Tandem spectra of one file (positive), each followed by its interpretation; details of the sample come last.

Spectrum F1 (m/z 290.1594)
97.0652  6% "C6H9O+"
99.0445  8% "C5H7O2+"
101.0601  17% "C5H9O2+"
109.0651  19% "C7H9O+"
111.0444  15% "C6H7O2+"
121.1014  12%
123.0806  16%
127.0755  29% "C7H11O2+"
139.1117  15% "C9H15O+"
157.1221  4% "C9H17O2+"
167.1068  18% "C10H15O2+"
169.0859  100% "C9H13O3+"
185.1174  8% "C10H17O3+"
191.1064  5% "C12H15O2+ loss of CH9NO4"
195.1017  6% "C11H15O3+ loss of C2H9NO3"
203.0590  6%
209.1171  7% "C12H17O3+ loss of CH7NO3"
227.1276  26% "C12H19O4+ loss of CH5NO2"
237.1121  13% "C13H17O4+ loss of 2 H2O + NH3"
255.1225  15% "C13H19O5+ loss of H2O + NH3"
273.1331  16% "C13H21O6+ loss of NH3"
290.1600  9% "C13H24NO6+ precursor"
Annotation: Likely formula C13H20O6 ([M+NH4]+, ion C13H24NO6+). RT = 4.0 min.
Structure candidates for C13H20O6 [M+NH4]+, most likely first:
- 6,8-dioxotridecanedioic acid, O=C(O)CCCCC(=O)CC(=O)CCCCC(=O)O (0.05)
- CCC1CC(=O)OC(C)CC(=O)OC(C)CC(=O)O1 (0.03)
- CC(C)(CC(=O)CC(=O)CC(C)(C)C(=O)O)C(=O)O (in silico) (0.03)
- something else (0.89)

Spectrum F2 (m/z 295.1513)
90.9770  2%
111.0055  4% "C3H4NaO3+"
189.0889  2%
207.0992  34% "C10H16NaO3+ loss of C4H8O2"
231.1006  2%
235.0929  2%
237.0714  3%
237.1096  85% "C11H18NaO4+ loss of C3H6O"
249.1098  9% "C12H18NaO4+ loss of C2H6O"
277.1046  6%
295.1509  100% "C14H24NaO5+ precursor"
Annotation: Ion formula probably C14H24NaO5+. RT = 3.9 min

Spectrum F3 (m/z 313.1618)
80.0239  3%
95.0471  4% "C4H8NaO+"
97.0651  2%
109.0652  4%
111.0807  2%
123.0418  31% "C5H8NaO2+"
123.0806  3%
125.0210  3%
137.0575  4%
138.0651  6%
155.0683  2%
165.0524  2%
169.0862  3%
181.0835  100% "C8H14NaO3+"
183.0628  26% "C7H12NaO4+"
195.0995  7% "C9H16NaO3+"
237.1100  2%
248.9006  2%
255.1204  17% "C11H20NaO5+ loss of C3H6O"
295.1166  2%
295.1524  2%
313.1617  97% "C14H26NaO6+ precursor"
Annotation: Likely formula C14H26O6 ([M+Na]+, ion C14H26NaO6+). RT = 4.2 min

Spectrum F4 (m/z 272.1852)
109.0651  12% "C7H9O+"
111.0443  19% "C6H7O2+"
121.1014  10%
123.0806  59%
137.0596  14% "C8H9O2+"
139.1117  14% "C9H15O+"
149.0962  15% "C10H13O+"
151.0752  5%
151.1118  9% "C10H15O+"
153.0909  6% "C9H13O2+"
155.0702  7% "C8H11O3+"
167.1066  37% "C10H15O2+"
177.0909  38% "C11H13O2+ loss of C3H13NO2"
179.0702  100%
191.1064  12% "C12H15O2+ loss of C2H11NO2"
195.1016  32% "C11H15O3+ loss of C3H11NO"
197.0808  7%
209.1172  29% "C12H17O3+ loss of C2H9NO"
219.1015  29%
231.0540  12%
237.1120  51%
255.1225  36%
Annotation: Ion formula probably C14H26NO4+. This ion alone may not settle the call. RT = 4.3 min

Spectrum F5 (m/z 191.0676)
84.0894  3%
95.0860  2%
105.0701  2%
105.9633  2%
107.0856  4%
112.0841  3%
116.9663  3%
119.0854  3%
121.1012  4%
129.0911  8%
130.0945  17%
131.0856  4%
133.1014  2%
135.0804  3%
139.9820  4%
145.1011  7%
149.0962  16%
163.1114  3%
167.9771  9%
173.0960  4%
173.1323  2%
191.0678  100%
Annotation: Low-mass fragments fit 107.0856 C8H11+, 105.0701 C8H9+, 95.0860 C7H11+. No confident formula. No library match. RT = 4.0 min

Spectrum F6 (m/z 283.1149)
89.0603  1% "C4H9O2+"
97.0653  1% "C6H9O+"
109.0650  1% "C7H9O+"
111.0056  1% "C3H4NaO3+"
123.0809  1%
139.0367  4% "C5H8NaO3+"
155.0685  1% "C6H12NaO3+"
177.0897  2% "C9H14NaO2+"
179.0683  1% "C8H12NaO3+"
195.0992  11% "C9H16NaO3+ loss of C3H4O3"
205.0854  1%
209.0787  2% "C9H14NaO4+ loss of C3H6O2"
219.1012  1%
221.1152  1% "C11H18NaO3+ loss of CH2O3"
223.0948  2% "C10H16NaO4+ loss of C2H4O2"
225.0737  1% "C9H14NaO5+ loss of C3H6O"
237.1106  1% "C11H18NaO4+ loss of CH2O2"
247.0949  1%
247.1335  1%
265.1048  6% "C12H18NaO5+ loss of H2O"
265.1418  2%
283.1151  100% "C12H20NaO6+ precursor"
Annotation: Likely formula C12H20O6 ([M+Na]+, ion C12H20NaO6+). RT = 3.7 min

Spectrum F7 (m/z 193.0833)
91.0546  3% "C7H7+"
93.0704  5% "C7H9+"
95.0498  3% "C6H7O+ loss of C3H7NaO2"
97.0289  3% "C5H5O2+ loss of C4H9NaO"
105.0703  4% "C8H9+ loss of CH5NaO3"
107.0860  8% "C8H11+ loss of CH3NaO3"
109.0653  3% "C7H9O+ loss of C2H5NaO2"
109.1015  8% "C8H13+ loss of CHNaO3"
119.0857  6% "C9H11+ loss of H3NaO3"
123.0807  5%
123.1173  3%
133.1013  10%
135.0805  11% "C9H11O+ loss of H3NaO2"
147.0804  4%
147.1167  8%
151.0755  8% "C9H11O2+ loss of H3NaO"
151.1118  17%
157.1013  3%
165.0911  3%
175.0749  3%
175.1117  12%
193.0838  100% "C9H14NaO3+ precursor"
Annotation: Ion formula probably C9H14NaO3+. A better scan would help confirm this. RT = 4.3 min

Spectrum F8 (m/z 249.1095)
83.0860  1%
111.0443  1%
111.0809  2%
157.0857  1%
172.0686  1%
175.0965  2%
185.0485  5%
191.0679  86% "C9H12NaO3+ loss of C3H6O"
203.0589  13%
213.1116  2%
221.0697  3%
249.1096  100% "C12H18NaO4+ precursor"
Annotation: Likely formula C12H18O4 ([M+Na]+, ion C12H18NaO4+). RT = 4.1 min

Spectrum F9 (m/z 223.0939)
93.0703  1% "C7H9+"
95.0858  2% "C7H11+"
107.0858  2% "C8H11+"
111.0444  2% "C6H7O2+"
121.0648  2% "C8H9O+"
121.1013  4%
123.0806  20%
131.0854  2% "C10H11+ loss of H5NaO4"
135.0806  3% "C9H11O+ loss of CH5NaO3"
149.0964  3% "C10H13O+ loss of H3NaO3"
159.0800  2%
159.1162  2%
161.0957  2%
163.0754  3% "C10H11O2+ loss of H5NaO2"
163.1119  2%
165.0910  5% "C10H13O2+ loss of H3NaO2"
177.0908  3%
177.1273  2%
181.0856  2% "C10H13O3+ loss of H3NaO"
205.0845  10% "C10H14NaO3+ loss of H2O"
205.1215  2%
223.0939  100% "C10H16NaO4+ precursor"
Annotation: Likely formula C10H16O4 ([M+Na]+, ion C10H16NaO4+). This ion alone may not settle the call. RT = 3.9 min

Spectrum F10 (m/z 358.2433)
86.0969  3%
87.0446  4% "C4H7O2+"
89.0602  73% "C4H9O2+"
103.0757  100% "C5H11O2+ (*CCOCCOC)"
107.0706  1%
109.0652  1%
117.0910  1%
131.0710  1%
133.0860  55% "C6H13O3+"
147.1015  37% "C7H15O3+ (*CCOCCOCCOC)"
177.1123  12% "C8H17O4+"
209.1385  1%
221.1384  2%
232.0927  1%
253.1649  3%
297.1916  3%
314.1487  1%
340.1530  2%
341.2169  38%
344.1731  1%
358.2460  2% "C15H36NO8+ precursor"
Annotation: [M+NH4]+ of C15H32O8, probably COCCOCCOCCOCCOCCOCCOCCO. Likely class: Organooxygen compounds. RT = 3.9 min.
Structure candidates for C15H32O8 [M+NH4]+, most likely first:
- COCCOCCOCCOCCOCCOCCOCCO (0.76)
- something else (0.24)

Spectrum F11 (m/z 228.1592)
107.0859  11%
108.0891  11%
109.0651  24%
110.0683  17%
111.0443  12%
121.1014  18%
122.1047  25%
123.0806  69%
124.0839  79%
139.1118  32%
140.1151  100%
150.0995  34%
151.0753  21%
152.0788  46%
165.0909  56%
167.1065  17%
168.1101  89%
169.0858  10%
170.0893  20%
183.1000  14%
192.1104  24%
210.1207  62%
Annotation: Ion formula probably C12H22NO3+. Some main peaks are unassigned, so the spectrum may be mixed. RT = 4.1 min

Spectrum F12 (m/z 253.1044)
107.0858  3% "C8H11+"
109.0650  3% "C7H9O+"
111.0807  3% "C7H11O+"
123.0418  5% "C5H8NaO2+"
123.0806  4%
135.0804  4% "C9H11O+"
137.0597  4% "C8H9O2+"
153.0911  3% "C9H13O2+"
163.0730  4% "C8H12NaO2+ loss of C3H6O3"
175.1116  5%
177.0909  4% "C11H13O2+ loss of H5NaO3"
179.0677  8% "C8H12NaO3+ loss of C3H6O2"
193.0836  29% "C9H14NaO3+ loss of C2H4O2"
193.1216  4%
195.0636  4% "C8H12NaO4+ loss of C3H6O"
195.0993  65% "C9H16NaO3+ loss of C2H2O2"
217.1217  2%
225.0433  5%
235.0947  3%
235.1320  2%
243.0546  3%
253.1046  100% "C11H18NaO5+ precursor"
Annotation: Ion formula probably C11H18NaO5+. RT = 4.0 min

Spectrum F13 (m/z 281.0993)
82.9455  1%
87.0446  1% "C4H7O2+"
109.0652  1% "C7H9O+"
111.0807  1% "C7H11O+"
115.0757  1% "C6H11O2+"
123.0419  3% "C5H8NaO2+"
123.0806  1%
125.0214  1% "C4H6NaO3+"
161.0960  1% "C11H13O+"
165.0524  2% "C7H10NaO3+"
177.0901  1% "C9H14NaO2+"
179.1048  1% "C9H16NaO2+"
181.0838  1% "C8H14NaO3+"
193.1216  1%
221.0796  1% "C10H14NaO4+ loss of C2H4O2"
221.1170  1%
223.0598  3%
223.0941  14% "C10H16NaO4+ loss of C2H2O2"
237.1100  1% "C11H18NaO4+ loss of CO2"
263.0906  1% "C12H16NaO5+ loss of H2O"
263.1256  2%
281.0999  100% "C12H18NaO6+ precursor"
Annotation: Likely formula C12H18O6 ([M+Na]+, ion C12H18NaO6+). RT = 3.8 min

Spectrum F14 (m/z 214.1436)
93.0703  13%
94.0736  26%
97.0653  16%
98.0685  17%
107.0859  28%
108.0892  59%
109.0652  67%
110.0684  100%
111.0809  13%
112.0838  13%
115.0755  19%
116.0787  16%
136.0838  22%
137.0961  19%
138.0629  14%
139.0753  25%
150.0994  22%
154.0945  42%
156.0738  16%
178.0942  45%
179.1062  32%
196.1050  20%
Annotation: Likely formula C11H16O3 ([M+NH4]+, ion C11H20NO3+). Some main peaks are unassigned, so the spectrum may be mixed. RT = 4.0 min

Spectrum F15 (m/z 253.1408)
93.0703  2% "C7H9+"
107.0858  4% "C8H11+"
109.0649  2% "C7H9O+"
111.0807  3% "C7H11O+"
113.0598  2% "C6H9O2+"
123.0418  3% "C5H8NaO2+"
123.0807  6%
133.1014  2% "C10H13+"
135.0804  4% "C9H11O+"
137.0595  2% "C8H9O2+"
147.1169  2% "C11H15+"
151.1116  2% "C10H15O+"
153.0909  3% "C9H13O2+"
175.1117  7% "C12H15O+ loss of H7NaO3"
177.0907  4%
193.0837  7% "C9H14NaO3+ loss of C3H8O"
193.1221  7% "C12H17O2+ loss of H5NaO2"
195.0629  6% "C8H12NaO4+ loss of C4H10"
195.0997  12% "C9H16NaO3+ loss of C3H6O"
217.1223  3%
235.1317  3% "C12H20NaO3+ loss of H2O"
253.1409  100% "C12H22NaO4+ precursor"
Annotation: Likely formula C12H22O4 ([M+Na]+, ion C12H22NaO4+). RT = 4.2 min

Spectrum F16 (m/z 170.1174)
79.0548  20% "C6H7+ loss of C3H9NO2"
80.0582  7%
81.0705  22% "C6H9+ loss of C3H7NO2"
82.0737  31%
83.0861  22% "C6H11+ loss of C3H5NO2"
93.0703  7% "C7H9+ loss of C2H7NO2"
97.1016  37% "C7H13+ loss of C2H3NO2"
100.1125  5% "C6H14N+ loss of C3H2O2"
107.0858  36% "C8H11+ loss of CH5NO2"
109.0651  32% "C7H9O+ loss of C2H7NO"
110.0684  100%
111.0443  6% "C6H7O2+ loss of C3H9N"
112.0476  10%
123.0806  5%
124.0839  31%
124.1122  19% "C8H14N+ loss of CH2O2"
125.0962  36% "C8H13O+ loss of CH3NO"
135.0804  17% "C9H11O+ loss of H2O + NH3"
142.1226  12% "C8H16NO+ loss of CO"
152.1066  6% "C9H14NO+ loss of H2O"
153.0910  7% "C9H13O2+ loss of NH3"
170.1174  25% "C9H16NO2+ precursor"
Annotation: The ion is C9H16NO2+. RT = 3.9 min

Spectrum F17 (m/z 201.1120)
79.0548  1%
81.0704  1%
93.0704  2%
95.0860  83% "C7H11+"
97.0652  100% "C6H9O+"
109.0652  2%
109.1015  32% "C8H13+ loss of C2H4O4"
113.0963  3%
115.0756  2%
119.0857  3%
123.0805  6%
125.0963  2%
137.0961  12%
143.1065  2%
147.0804  5% "C10H11O+ loss of 3 H2O"
155.1066  83% "C9H15O2+ loss of CH2O2"
165.0909  7% "C10H13O2+ loss of 2 H2O"
183.1015  5% "C10H15O3+ loss of H2O"
Annotation: Likely formula C10H16O4 ([M+H]+, ion C10H17O4+). RT = 3.9 min

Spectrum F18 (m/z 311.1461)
121.0629  1% "C6H10NaO+"
123.0418  4% "C5H8NaO2+"
123.0808  1%
151.0367  1% "C6H8NaO3+"
165.0890  1% "C8H14NaO2+"
169.0471  12% "C6H10NaO4+"
181.0836  4% "C8H14NaO3+"
193.0839  1% "C9H14NaO3+"
195.0632  2% "C8H12NaO4+"
197.0784  2% "C8H14NaO4+"
205.0847  1% "C10H14NaO3+"
207.0997  1% "C10H16NaO3+"
223.0942  2% "C10H16NaO4+ loss of C4H8O2"
225.0432  1%
237.1096  2% "C11H18NaO4+ loss of C3H6O2"
247.0265  1%
251.0891  1% "C11H16NaO5+ loss of C3H8O"
251.1252  11% "C12H20NaO4+ loss of C2H4O2"
253.1047  11% "C11H18NaO5+ loss of C3H6O"
253.1411  10% "C12H22NaO4+ loss of C2H2O2"
293.1361  3% "C14H22NaO5+ loss of H2O"
311.1465  100% "C14H24NaO6+ precursor"
Annotation: Likely formula C14H24O6 ([M+Na]+, ion C14H24NaO6+). RT = 4.2 min

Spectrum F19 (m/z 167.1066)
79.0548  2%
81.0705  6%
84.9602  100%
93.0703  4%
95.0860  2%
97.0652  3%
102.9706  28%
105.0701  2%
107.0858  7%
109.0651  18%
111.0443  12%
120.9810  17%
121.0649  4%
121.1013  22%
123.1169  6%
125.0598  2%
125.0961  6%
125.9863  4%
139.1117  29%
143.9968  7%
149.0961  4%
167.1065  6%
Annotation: The ion is C10H15O2+. Some main peaks are unassigned, so the spectrum may be mixed. RT = 4.1 min

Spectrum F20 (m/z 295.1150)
90.9769  2%
109.0651  1%
111.0055  1% "C3H4NaO3+"
123.0420  1% "C5H8NaO2+"
123.0810  1%
158.9646  1%
179.0682  1% "C8H12NaO3+"
189.0894  1% "C10H14NaO2+"
197.0430  1% "C7H10NaO5+ loss of C6H10O"
207.0991  8% "C10H16NaO3+ loss of C3H4O3"
233.1149  1% "C12H18NaO3+ loss of CH2O3"
235.0948  1% "C11H16NaO4+ loss of C2H4O2"
237.0741  3% "C10H14NaO5+ loss of C3H6O"
237.1096  14% "C11H18NaO4+ loss of C2H2O2"
249.1102  3% "C12H18NaO4+ loss of CH2O2"
277.1047  3% "C13H18NaO5+ loss of H2O"
277.1411  1%
295.1156  100% "C13H20NaO6+ precursor"
Annotation: Likely formula C13H20O6 ([M+Na]+, ion C13H20NaO6+). RT = 4.1 min

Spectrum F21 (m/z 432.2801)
87.0446  6% "C4H7O2+"
89.0602  100% "C4H9O2+"
107.0708  2%
131.0703  2%
133.0860  68% "C6H13O3+"
175.0963  1%
177.1121  18% "C8H17O4+"
221.1381  3%
239.1490  1%
283.1752  2%
327.2009  2%
371.2275  2%
415.2535  22%
Annotation: [M+NH4]+ of C18H38O10; best candidate, uncertain: Nonaethylene glycol, OCCOCCOCCOCCOCCOCCOCCOCCOCCO. Likely class: Organooxygen compounds. RT = 3.9 min.
Structure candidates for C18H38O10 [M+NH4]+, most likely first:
- Nonaethylene glycol, OCCOCCOCCOCCOCCOCCOCCOCCOCCO (0.56)
- something else (0.44)

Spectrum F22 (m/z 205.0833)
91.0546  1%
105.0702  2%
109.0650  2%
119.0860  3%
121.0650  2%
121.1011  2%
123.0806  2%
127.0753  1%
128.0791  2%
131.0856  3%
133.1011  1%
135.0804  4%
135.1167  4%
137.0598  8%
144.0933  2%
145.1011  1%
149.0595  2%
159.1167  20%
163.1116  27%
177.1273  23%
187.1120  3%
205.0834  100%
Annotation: Ion formula probably C10H14NaO3+. This ion alone may not settle the call. RT = 4.2 min

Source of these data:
Acquired on: Q Exactive
Sample: run type: blank; method: positive mode
Project: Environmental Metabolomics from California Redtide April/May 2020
Tags: DOM, Environmental Metabolomics, Red Tide, Bloom
